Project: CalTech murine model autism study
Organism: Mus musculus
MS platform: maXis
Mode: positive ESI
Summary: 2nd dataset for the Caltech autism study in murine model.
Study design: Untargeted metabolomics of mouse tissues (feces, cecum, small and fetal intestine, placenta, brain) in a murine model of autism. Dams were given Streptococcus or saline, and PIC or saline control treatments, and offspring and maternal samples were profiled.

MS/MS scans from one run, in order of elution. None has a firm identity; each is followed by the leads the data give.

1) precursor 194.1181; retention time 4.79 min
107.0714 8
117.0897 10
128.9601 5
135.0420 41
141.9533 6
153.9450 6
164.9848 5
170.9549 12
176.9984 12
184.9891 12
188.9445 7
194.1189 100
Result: Ion formula C11H16NO2+; adduct and structure open. This scan alone may not settle the call.

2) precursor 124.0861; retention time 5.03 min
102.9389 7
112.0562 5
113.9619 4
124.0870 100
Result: Ion formula probably C6H10N3+. This scan alone may not settle the call.

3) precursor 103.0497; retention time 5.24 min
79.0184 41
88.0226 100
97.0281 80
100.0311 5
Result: Ion formula probably C3H7N2O2+. This scan alone may not settle the call. Some main peaks are unassigned, so the spectrum may be mixed.

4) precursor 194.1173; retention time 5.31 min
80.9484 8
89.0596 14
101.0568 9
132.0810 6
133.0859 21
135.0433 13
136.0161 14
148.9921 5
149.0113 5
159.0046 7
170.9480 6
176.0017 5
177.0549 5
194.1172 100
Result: Ion formula probably C11H16NO2+.

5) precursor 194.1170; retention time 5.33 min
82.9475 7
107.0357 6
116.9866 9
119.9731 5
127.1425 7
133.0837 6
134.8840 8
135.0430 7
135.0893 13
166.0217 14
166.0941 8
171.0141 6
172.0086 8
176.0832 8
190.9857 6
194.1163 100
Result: Ion formula probably C11H16NO2+. This scan alone may not settle the call.

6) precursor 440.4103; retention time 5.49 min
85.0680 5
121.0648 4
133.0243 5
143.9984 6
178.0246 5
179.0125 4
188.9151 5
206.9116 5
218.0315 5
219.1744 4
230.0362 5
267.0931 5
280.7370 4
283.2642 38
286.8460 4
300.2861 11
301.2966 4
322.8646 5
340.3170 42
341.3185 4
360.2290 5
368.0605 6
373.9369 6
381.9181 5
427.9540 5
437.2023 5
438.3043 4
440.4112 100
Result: Ion formula probably C27H54NO3+.

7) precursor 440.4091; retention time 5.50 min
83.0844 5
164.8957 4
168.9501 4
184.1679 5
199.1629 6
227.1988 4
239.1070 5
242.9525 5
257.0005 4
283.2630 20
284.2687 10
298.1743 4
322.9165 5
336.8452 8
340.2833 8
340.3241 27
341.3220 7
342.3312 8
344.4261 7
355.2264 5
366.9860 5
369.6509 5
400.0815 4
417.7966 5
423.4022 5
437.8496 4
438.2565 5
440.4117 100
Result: Ion formula probably C27H54NO3+. This scan alone may not settle the call.

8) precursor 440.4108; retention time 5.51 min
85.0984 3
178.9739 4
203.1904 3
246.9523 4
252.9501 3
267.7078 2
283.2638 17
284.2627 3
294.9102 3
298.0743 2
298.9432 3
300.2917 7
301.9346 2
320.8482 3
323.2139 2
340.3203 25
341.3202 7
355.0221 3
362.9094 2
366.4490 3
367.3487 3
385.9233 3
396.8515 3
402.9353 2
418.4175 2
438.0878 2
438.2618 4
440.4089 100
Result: Ion formula probably C27H54NO3+.

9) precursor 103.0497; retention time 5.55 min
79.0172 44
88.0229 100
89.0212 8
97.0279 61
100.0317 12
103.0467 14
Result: Ion formula probably C3H7N2O2+. This scan alone may not settle the call. Some main peaks are unassigned, so the spectrum may be mixed.

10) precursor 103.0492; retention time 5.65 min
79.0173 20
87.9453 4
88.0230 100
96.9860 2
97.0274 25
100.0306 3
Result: Ion formula probably C3H7N2O2+. This scan alone may not settle the call. Some main peaks are unassigned, so the spectrum may be mixed.

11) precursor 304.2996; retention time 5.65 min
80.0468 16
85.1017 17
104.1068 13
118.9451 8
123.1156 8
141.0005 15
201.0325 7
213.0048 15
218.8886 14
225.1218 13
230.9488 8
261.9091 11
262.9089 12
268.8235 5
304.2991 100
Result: Ion formula probably C21H38N+.

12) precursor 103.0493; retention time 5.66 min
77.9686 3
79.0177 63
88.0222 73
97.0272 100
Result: Ion formula probably C3H7N2O2+. This scan alone may not settle the call. Some main peaks are unassigned, so the spectrum may be mixed.

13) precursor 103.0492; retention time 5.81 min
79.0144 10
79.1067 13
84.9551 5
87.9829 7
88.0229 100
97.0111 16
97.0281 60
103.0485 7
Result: Ion formula probably C3H7N2O2+. This scan alone may not settle the call. Some main peaks are unassigned, so the spectrum may be mixed.

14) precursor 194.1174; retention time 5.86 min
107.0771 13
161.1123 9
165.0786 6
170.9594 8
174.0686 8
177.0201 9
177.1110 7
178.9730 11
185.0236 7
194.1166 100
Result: Likely formula C11H15NO2 ([M+H]+, ion C11H16NO2+).

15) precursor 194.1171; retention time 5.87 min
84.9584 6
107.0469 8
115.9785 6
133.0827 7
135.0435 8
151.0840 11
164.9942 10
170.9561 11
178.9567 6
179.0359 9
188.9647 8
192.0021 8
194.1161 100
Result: Ion formula probably C11H16NO2+.
